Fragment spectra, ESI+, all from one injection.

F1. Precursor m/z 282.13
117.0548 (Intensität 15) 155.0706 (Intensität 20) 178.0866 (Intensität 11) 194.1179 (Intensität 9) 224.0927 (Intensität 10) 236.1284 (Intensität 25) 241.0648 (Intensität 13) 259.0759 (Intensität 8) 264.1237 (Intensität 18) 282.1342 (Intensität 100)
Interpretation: By mass alone: 155.0706 C8H11O3+, 117.0548 C5H9O3+. No formula scored well. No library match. Observed at 3.5 min.

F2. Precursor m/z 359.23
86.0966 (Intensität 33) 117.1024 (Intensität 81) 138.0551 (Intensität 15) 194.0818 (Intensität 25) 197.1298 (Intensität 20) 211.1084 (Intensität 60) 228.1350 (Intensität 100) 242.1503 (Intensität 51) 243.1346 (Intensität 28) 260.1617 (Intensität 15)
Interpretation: By mass alone: 138.0551 C7H8NO2+, 117.1024 C5H13N2O+, 86.0966 C5H12N+. Often a marker: 86.0966 (leucine or isoleucine immonium); isomers are possible. No formula scored well. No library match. Observed at 3.5 min.

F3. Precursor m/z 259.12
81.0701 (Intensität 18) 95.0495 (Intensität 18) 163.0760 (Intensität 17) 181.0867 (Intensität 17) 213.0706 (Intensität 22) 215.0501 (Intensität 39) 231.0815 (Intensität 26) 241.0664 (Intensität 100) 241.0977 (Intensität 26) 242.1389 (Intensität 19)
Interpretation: By mass alone: 95.0495 C6H7O+, 81.0701 C6H9+. No formula scored well. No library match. Observed at 3.5 min.

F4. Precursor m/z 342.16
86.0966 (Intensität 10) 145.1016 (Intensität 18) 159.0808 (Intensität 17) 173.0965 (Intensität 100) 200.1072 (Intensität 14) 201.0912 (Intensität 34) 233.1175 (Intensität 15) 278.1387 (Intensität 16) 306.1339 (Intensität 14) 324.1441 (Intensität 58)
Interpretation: Likely calcium adduct ion: CaC16H27N2O2Na+. Confidence 0.65. Observed at 3.5 min.

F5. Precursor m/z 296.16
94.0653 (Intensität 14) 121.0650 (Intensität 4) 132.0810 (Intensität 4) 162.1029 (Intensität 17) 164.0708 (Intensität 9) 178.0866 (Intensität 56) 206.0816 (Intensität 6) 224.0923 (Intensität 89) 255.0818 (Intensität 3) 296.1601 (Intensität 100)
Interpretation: Reads as metal adduct ion. Confidence 0.56. Observed at 3.5 min.

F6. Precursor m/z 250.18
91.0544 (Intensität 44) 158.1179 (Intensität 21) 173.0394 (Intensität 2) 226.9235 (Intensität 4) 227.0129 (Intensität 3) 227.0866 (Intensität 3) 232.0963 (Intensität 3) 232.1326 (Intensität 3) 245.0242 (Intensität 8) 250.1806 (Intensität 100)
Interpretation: By mass alone: 158.1179 C8H16NO2+, 91.0544 C7H7+. Often a marker: 91.0544 (benzyl or tropylium); isomers are possible. No formula scored well. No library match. Observed at 3.5 min.

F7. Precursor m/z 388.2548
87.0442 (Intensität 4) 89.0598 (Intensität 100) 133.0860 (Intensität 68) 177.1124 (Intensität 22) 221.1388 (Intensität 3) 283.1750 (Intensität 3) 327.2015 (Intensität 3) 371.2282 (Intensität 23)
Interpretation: By mass alone: 133.0860 C6H13O3+, 89.0598 C4H9O2+. Often a marker: 133.0860 (polyethylene glycol unit), 89.0598 (polyethylene glycol unit); isomers are possible. No formula scored well. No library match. Observed at 3.5 min.

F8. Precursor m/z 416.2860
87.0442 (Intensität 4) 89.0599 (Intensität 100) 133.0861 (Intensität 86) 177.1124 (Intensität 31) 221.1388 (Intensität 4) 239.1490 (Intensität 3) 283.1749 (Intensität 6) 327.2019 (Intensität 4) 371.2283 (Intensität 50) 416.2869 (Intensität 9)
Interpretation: By mass alone: 133.0861 C6H13O3+, 89.0599 C4H9O2+. Often a marker: 133.0861 (polyethylene glycol unit), 89.0599 (polyethylene glycol unit); isomers are possible. No formula scored well. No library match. Observed at 3.5 min.

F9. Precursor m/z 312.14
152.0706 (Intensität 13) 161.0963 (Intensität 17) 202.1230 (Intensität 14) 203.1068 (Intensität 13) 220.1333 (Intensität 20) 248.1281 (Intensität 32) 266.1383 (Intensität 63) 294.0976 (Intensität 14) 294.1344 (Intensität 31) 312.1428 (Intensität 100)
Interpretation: No formula scored well. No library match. Observed at 3.6 min.

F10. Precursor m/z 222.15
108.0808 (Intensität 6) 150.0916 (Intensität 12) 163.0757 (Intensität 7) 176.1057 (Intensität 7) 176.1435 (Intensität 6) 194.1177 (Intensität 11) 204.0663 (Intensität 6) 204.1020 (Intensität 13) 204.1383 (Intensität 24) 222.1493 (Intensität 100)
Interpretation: By mass alone: 150.0916 C9H12NO+, 108.0808 C7H10N+. No formula scored well. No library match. Observed at 3.6 min.

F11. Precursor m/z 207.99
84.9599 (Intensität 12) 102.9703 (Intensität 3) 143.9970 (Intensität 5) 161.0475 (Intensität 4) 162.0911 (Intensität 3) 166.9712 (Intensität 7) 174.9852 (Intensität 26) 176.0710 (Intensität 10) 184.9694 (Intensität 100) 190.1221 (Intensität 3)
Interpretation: Reads as inorganic or metal-containing ion. Confidence 0.80. Observed at 3.6 min.

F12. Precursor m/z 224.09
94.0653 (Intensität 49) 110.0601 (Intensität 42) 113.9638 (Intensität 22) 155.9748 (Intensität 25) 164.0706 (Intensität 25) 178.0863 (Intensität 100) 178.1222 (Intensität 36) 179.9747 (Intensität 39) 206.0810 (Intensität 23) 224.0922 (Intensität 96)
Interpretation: By mass alone: 110.0601 C6H8NO+, 94.0653 C6H8N+. No formula scored well. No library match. Observed at 3.6 min.

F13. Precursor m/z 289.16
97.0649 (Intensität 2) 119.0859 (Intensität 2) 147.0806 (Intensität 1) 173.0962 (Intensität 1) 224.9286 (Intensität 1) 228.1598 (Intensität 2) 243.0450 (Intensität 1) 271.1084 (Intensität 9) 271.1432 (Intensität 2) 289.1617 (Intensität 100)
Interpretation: By mass alone: 119.0859 C9H11+, 97.0649 C6H9O+. No formula scored well. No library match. Observed at 3.6 min.

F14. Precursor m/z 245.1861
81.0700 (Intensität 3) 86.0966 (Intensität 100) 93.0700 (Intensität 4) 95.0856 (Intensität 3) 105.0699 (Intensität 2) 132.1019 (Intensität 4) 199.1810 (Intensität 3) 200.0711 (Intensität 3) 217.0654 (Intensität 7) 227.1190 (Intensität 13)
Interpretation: By mass alone: 86.0966 C5H12N+. Often a marker: 86.0966 (leucine or isoleucine immonium); isomers are possible. No formula scored well. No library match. Observed at 3.6 min.

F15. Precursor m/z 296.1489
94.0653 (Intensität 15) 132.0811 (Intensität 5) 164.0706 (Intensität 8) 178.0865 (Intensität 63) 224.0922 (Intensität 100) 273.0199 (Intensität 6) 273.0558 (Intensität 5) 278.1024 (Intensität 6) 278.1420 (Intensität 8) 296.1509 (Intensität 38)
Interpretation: By mass alone: 132.0811 C9H10N+, 94.0653 C6H8N+. No formula scored well. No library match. Observed at 3.7 min.

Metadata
Organism listed for the study: Pseudonitzschia
Mass spectrometer: Q-Exactive
Setting: coastal seawater site
Extract: unfiltered
Material: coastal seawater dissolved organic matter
Project: Pseudonitzschia Metabolomes
Accession: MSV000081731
